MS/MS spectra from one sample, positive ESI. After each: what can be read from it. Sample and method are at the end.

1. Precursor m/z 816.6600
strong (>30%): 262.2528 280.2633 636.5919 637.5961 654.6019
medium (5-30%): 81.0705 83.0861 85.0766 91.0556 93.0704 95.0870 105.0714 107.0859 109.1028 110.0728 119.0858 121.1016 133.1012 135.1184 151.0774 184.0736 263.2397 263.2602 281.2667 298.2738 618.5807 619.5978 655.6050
Tentatively the lipid HexCer 40:1;O4 (C46H89NO10, [M+H]+). tR 369 s.
Peak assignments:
- 655.6050: C44H79O3+ loss of C2H11NO7
- 654.6019: C40H80NO5+ loss of C6H10O5
- 636.5919: C40H78NO4+ loss of C6H12O6
- 618.5807: C40H76NO3+ loss of C6H14O7
- 298.2738: C18H36NO2+
- 280.2633: C18H34NO+
- 262.2528: C18H32N+
- 184.0736: C9H12O4+•
- 133.1012: C10H13+
- 119.0858: C9H11+
- 107.0859: C8H11+
- 93.0704: C7H9+
- 83.0861: C6H11+
- 81.0705: C6H9+

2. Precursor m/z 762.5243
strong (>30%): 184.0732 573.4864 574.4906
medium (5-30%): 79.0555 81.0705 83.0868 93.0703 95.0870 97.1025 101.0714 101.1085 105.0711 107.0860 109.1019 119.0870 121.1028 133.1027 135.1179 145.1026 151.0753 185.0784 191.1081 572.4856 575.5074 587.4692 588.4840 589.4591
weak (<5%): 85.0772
Best ion formula, uncertain: C40H77NO10P+. A better scan would help confirm this. tR 372 s.
Peak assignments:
- 589.4591: C33H66O6P+ loss of C7H11NO4
- 588.4840: C33H66NO7+ loss of C7H11O3P
- 587.4692: C37H63O5+ loss of C3H14NO5P
- 573.4864: C37H65O4+ loss of C3H12NO6P
- 184.0732: C5H15NO4P+
- 151.0753: C9H11O2+
- 135.1179: C10H15+
- 109.1019: C8H13+
- 107.0860: C8H11+
- 93.0703: C7H9+
- 81.0705: C6H9+

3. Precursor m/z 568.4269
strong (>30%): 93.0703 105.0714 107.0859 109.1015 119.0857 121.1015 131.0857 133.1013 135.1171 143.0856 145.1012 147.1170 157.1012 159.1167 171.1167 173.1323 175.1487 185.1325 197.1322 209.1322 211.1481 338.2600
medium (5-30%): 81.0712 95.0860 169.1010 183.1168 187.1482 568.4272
By mass alone: 173.1323 C13H17+, 171.1167 C13H15+, 169.1010 C13H13+, 159.1167 C12H15+, 157.1012 C12H13+, 147.1170 C11H15+, 145.1012 C11H13+, 143.0856 C11H11+, 135.1171 C10H15+, 133.1013 C10H13+, 131.0857 C10H11+, 119.0857 C9H11+, 109.1015 C8H13+, 107.0859 C8H11+, 95.0860 C7H11+, 93.0703 C7H9+. tR 373 s.

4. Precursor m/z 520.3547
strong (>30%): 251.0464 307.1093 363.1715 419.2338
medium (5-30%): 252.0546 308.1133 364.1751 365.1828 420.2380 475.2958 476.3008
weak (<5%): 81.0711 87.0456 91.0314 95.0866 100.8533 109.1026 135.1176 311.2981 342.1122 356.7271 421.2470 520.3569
Tentatively bis(2,4-ditert-butylphenyl) ethyl phosphate, CCOP(=O)(Oc1ccc(C(C)(C)C)cc1C(C)(C)C)Oc1ccc(C(C)(C)C)cc1C(C)(C)C (C30H47O4P, [M+NH4]+). tR 373 s.
Peak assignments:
- 520.3569: C30H51NO4P+ (precursor)
- 475.2958: C28H44O4P+ loss of C2H7N
- 419.2338: C24H36O4P+ loss of C6H15N
- 363.1715: C20H28O4P+ loss of C10H23N
- 307.1093: C16H20O4P+
- 251.0464: C12H12O4P+
Chance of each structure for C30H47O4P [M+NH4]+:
- bis(2,4-ditert-butylphenyl) ethyl phosphate, CCOP(=O)(Oc1ccc(C(C)(C)C)cc1C(C)(C)C)Oc1ccc(C(C)(C)C)cc1C(C)(C)C, p=0.67
- not listed, p=0.33

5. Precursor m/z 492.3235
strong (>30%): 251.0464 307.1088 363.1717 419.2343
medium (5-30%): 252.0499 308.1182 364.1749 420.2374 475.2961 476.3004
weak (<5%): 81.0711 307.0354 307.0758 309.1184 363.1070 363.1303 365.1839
Tentatively bis(2,4-ditert-butylphenyl) hydrogen phosphate, CC(C)(C)c1ccc(OP(=O)(O)Oc2ccc(C(C)(C)C)cc2C(C)(C)C)c(C(C)(C)C)c1 (C28H43O4P, [M+NH4]+). Class: Organic phosphoric acids and derivatives. tR 373 s.
Peak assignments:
- 475.2961: C28H44O4P+ loss of NH3
- 419.2343: C24H36O4P+ loss of C4H11N
- 363.1717: C20H28O4P+ loss of C8H19N
- 307.1088: C16H20O4P+ loss of C12H27N
- 251.0464: C12H12O4P+
Chance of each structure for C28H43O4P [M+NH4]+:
- bis(2,4-ditert-butylphenyl) hydrogen phosphate, CC(C)(C)c1ccc(OP(=O)(O)Oc2ccc(C(C)(C)C)cc2C(C)(C)C)c(C(C)(C)C)c1, p=0.63
- bis(2,6-ditert-butylphenyl) hydrogen phosphate, CC(C)(C)c1cccc(C(C)(C)C)c1OP(=O)(O)Oc1c(C(C)(C)C)cccc1C(C)(C)C, p=0.04
- bis(3,5-ditert-butylphenyl) hydrogen phosphate, CC(C)(C)c1cc(OP(=O)(O)Oc2cc(C(C)(C)C)cc(C(C)(C)C)c2)cc(C(C)(C)C)c1, p=0.03
- not listed, p=0.30

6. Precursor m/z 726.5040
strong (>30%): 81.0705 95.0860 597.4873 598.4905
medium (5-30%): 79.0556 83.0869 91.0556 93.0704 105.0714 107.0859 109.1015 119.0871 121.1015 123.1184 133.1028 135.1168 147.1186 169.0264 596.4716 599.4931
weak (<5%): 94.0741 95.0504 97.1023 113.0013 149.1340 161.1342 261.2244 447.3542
Best ion formula, uncertain: C38H74NNaO8P+. This ion alone may not settle the call. tR 374 s.
Peak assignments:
- 135.1168: C10H15+
- 109.1015: C8H13+
- 107.0859: C8H11+
- 95.0860: C7H11+
- 93.0704: C7H9+
- 81.0705: C6H9+

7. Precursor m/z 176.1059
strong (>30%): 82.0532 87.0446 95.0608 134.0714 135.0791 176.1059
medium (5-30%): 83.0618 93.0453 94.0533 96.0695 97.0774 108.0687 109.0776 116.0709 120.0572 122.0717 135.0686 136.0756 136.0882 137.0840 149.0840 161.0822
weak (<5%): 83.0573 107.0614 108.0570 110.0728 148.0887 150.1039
Best ion formula, uncertain: C11H14NO+. A better scan would help confirm this. tR 376 s.

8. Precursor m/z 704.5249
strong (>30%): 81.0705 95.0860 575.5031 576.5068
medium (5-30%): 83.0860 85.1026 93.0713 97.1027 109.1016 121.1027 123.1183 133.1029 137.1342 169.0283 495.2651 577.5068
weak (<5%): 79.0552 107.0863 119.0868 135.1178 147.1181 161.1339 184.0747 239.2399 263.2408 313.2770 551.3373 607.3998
C38H75NO8P+; most likely C38H71O8P as [M+NH4]+. No structure assigned. Class: Glycerophospholipids. tR 377 s.
Peak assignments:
- 575.5031: C37H67O4+ loss of CH8NO4P
- 109.1016: C8H13+
- 95.0860: C7H11+
- 83.0860: C6H11+
- 81.0705: C6H9+
Chance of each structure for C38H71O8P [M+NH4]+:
- CCCCCC=CCC=CCCCCCCCC(=O)OC(COC(=O)CCCCCCCCCCCCCCC)COP(=O)(O)OC, p=0.30
- CCCCCC=CCC=CCCCCCCCC(=O)OCC(COP(=O)(O)OC)OC(=O)CCCCCCCCCCCCCCC (in silico), p=0.04
- not listed, p=0.66

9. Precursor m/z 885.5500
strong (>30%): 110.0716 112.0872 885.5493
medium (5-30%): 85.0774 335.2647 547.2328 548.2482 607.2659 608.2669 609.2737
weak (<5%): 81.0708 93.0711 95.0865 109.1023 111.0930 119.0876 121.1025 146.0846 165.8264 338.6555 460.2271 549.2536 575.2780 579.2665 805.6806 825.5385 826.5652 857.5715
Best ion formula, uncertain: C55H73N4O6+. A better scan would help confirm this. tR 378 s.
Peak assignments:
- 885.5493: C55H73N4O6+ (precursor)
- 609.2737: C35H37N4O6+
- 607.2659: C36H37N3O6+•
- 547.2328: C33H31N4O4+
- 460.2271: C32H30NO2+
- 335.2647: C15H35N4O4+
- 112.0872: C5H10N3+
- 110.0716: C5H8N3+
- 95.0865: C7H11+
Chance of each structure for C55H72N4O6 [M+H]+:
- C=CC1=C(C)C2=NC1=CC1=NC(=C(CC)C1=CO)C=C1N=C3C(=C1C)C(=O)C(C(=O)OC)C3=C1NC(=C2)C(C)C1CCC(=O)OCC=C(C)CCCC(C)CCCC(C)CCCC(C)C, p=0.04
- CCC1c2cc3[nH]c4c(c3C)C(=O)C(C(=O)OC)=c4c3nc(cc4[nH]c(cc(n2)C1C)c(=C(C)O)c4C)C(C)C3CCC(=O)OCC=C(C)CCCC(C)CCC=C(C)CCC=C(C)C, p=0.04
- C=Cc1c(C)c2cc3nc(c4c5[nH]c(cc6nc(cc1[nH]2)C(C)=C6CC)c(C)c5C(=O)C4C(=O)OC)C(CCC(=O)OCC=C(C)CCCC(C)CCC(=O)C(C)CCCC(C)C)C3C (in silico), p=0.03
- not listed, p=0.89

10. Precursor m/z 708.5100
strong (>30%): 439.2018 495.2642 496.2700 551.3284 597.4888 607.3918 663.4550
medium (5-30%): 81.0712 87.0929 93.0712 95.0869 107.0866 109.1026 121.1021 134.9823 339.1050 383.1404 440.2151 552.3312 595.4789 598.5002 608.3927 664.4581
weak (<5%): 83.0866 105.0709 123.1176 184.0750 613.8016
Losses from the precursor: C2H7N to 663.4550. tR 378 s.

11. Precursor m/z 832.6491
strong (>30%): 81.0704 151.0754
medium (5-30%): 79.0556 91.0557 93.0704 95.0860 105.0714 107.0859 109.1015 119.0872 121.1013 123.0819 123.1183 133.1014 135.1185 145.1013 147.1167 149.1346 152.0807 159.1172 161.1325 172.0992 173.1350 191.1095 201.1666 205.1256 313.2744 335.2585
By mass alone: 161.1325 C12H17+, 159.1172 C12H15+, 147.1167 C11H15+, 145.1013 C11H13+, 133.1014 C10H13+, 109.1015 C8H13+, 107.0859 C8H11+, 95.0860 C7H11+, 93.0704 C7H9+, 81.0704 C6H9+. tR 381 s.

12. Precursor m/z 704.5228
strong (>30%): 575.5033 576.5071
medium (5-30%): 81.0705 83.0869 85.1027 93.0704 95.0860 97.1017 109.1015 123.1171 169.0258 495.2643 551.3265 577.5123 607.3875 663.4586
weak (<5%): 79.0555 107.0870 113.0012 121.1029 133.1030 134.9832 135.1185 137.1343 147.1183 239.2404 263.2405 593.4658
C38H75NO8P+; most likely C38H71O8P as [M+NH4]+. No structure assigned. Class: Glycerophospholipids. tR 383 s.
Peak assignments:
- 575.5033: C37H67O4+ loss of CH8NO4P
- 169.0258: C4H10O5P+
- 123.1171: C9H15+
- 109.1015: C8H13+
- 97.1017: C7H13+
- 95.0860: C7H11+
- 93.0704: C7H9+
- 81.0705: C6H9+
Chance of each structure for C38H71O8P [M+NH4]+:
- CCCCCC=CCC=CCCCCCCCC(=O)OC(COC(=O)CCCCCCCCCCCCCCC)COP(=O)(O)OC, p=0.30
- CCCCCC=CCC=CCCCCCCCC(=O)OCC(COP(=O)(O)OC)OC(=O)CCCCCCCCCCCCCCC (in silico), p=0.04
- not listed, p=0.66

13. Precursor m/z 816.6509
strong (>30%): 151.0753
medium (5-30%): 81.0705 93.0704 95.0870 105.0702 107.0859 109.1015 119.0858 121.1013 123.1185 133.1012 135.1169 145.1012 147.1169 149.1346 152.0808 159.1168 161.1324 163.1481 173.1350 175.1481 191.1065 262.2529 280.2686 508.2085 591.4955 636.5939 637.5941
Tentatively the lipid HexCer 40:1;O4 (C46H89NO10, [M+H]+). A better scan would help confirm this. tR 384 s.
Peak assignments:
- 637.5941: C44H77O2+ loss of C2H13NO8
- 636.5939: C40H78NO4+ loss of C6H12O6
- 262.2529: C18H32N+
- 191.1065: C12H15O2+
- 175.1481: C13H19+
- 163.1481: C12H19+
- 161.1324: C12H17+
- 159.1168: C12H15+
- 151.0753: C9H11O2+
- 147.1169: C11H15+
- 145.1012: C11H13+
- 135.1169: C10H15+
- 133.1012: C10H13+
- 119.0858: C9H11+
- 109.1015: C8H13+
- 107.0859: C8H11+
- 105.0702: C8H9+
- 93.0704: C7H9+
- 81.0705: C6H9+

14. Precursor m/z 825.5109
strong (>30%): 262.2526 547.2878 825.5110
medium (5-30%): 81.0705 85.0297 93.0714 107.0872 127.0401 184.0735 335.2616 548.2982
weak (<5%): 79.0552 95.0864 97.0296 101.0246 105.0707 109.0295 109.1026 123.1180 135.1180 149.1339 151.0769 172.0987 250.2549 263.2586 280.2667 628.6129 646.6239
By mass alone: 95.0864 C7H11+, 81.0705 C6H9+, 79.0552 C6H7+. tR 385 s.

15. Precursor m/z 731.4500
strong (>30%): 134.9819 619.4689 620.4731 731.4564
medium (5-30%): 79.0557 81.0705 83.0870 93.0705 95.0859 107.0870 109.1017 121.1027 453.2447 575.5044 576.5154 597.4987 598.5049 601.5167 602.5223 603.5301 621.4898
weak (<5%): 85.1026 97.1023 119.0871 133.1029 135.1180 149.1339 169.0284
By mass alone: 109.1017 C8H13+, 95.0859 C7H11+, 93.0705 C7H9+, 81.0705 C6H9+. tR 385 s.

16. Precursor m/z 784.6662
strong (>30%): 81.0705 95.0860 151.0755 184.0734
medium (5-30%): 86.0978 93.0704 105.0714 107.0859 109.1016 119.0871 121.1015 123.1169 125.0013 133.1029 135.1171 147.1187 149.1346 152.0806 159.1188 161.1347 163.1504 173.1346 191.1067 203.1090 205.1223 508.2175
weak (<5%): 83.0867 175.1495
By mass alone: 135.1171 C10H15+, 123.1169 C9H15+, 109.1016 C8H13+, 107.0859 C8H11+, 95.0860 C7H11+, 93.0704 C7H9+, 81.0705 C6H9+. tR 386 s.

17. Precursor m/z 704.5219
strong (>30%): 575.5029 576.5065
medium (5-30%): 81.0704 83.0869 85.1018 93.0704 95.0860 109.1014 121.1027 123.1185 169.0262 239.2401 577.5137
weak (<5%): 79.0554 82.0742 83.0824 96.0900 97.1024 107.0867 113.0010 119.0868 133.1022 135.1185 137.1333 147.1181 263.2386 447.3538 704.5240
C38H75NO8P+; most likely C38H71O8P as [M+NH4]+. No structure assigned. Class: Glycerophospholipids. tR 389 s.
Peak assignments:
- 704.5240: C38H75NO8P+ (precursor)
- 575.5029: C37H67O4+ loss of CH8NO4P
- 169.0262: C4H10O5P+
- 137.1333: C10H17+
- 109.1014: C8H13+
- 95.0860: C7H11+
- 93.0704: C7H9+
- 85.1018: C6H13+
- 81.0704: C6H9+
Chance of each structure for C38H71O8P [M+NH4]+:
- CCCCCC=CCC=CCCCCCCCC(=O)OC(COC(=O)CCCCCCCCCCCCCCC)COP(=O)(O)OC, p=0.30
- CCCCCC=CCC=CCCCCCCCC(=O)OCC(COP(=O)(O)OC)OC(=O)CCCCCCCCCCCCCCC (in silico), p=0.04
- not listed, p=0.66

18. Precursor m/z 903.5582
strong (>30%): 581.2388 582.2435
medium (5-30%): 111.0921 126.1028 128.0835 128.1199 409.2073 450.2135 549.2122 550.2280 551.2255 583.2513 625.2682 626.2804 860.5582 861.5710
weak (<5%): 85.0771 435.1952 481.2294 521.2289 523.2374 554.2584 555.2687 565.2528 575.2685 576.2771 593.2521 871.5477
By mass alone: 126.1028 C6H12N3+, 111.0921 C6H11N2+. tR 389 s.

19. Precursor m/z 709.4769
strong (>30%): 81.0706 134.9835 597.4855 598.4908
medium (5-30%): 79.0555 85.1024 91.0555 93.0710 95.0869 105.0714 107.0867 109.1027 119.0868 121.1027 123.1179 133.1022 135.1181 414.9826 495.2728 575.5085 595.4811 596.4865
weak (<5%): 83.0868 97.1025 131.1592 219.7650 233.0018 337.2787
C38H71NaO8P+; most likely C38H71O8P as [M+Na]+. No structure assigned. Class: Glycerophospholipids. A better scan would help confirm this. tR 391 s.
Peak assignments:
- 598.4908: C37H67NaO4+•
- 595.4811: C34H69NaO4P+ loss of C4H2O4
- 134.9835: C3H4O4P+
- 133.1022: C10H13+
- 123.1179: C9H15+
- 81.0706: C6H9+
Chance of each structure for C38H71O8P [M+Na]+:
- CCCCCC=CCC=CCCCCCCCC(=O)OC(COC(=O)CCCCCCCCCCCCCCC)COP(=O)(O)OC, p=0.16
- CCCCCCC=CCC=CCCCCCCCC(=O)OC(COC(=O)CCCCCCCCCCCCCC)COP(=O)(O)OC, p=0.04
- CCCCC=CCC=CCCCCCCCC(=O)OC(COC(=O)CCCCCCCCCCCCCCCC)COP(=O)(O)OC, p=0.03
- CCCCCC=CCC=CCCCCCCCCCC(=O)OC(COC(=O)CCCCCCCCCCCCC)COP(=O)(O)OC, p=0.03
- CCCCCC=CCC=CCCCCCCCC(=O)OCC(COP(=O)(O)OC)OC(=O)CCCCCCCCCCCCCCC (in silico), p=0.03
- not listed, p=0.71

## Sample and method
Species: Zea mays
Acquired on: Q-Exactive
Method: Q-Exactive LC-MS/MS
Health: healthy
Data set: 3D-Maize I
Accession: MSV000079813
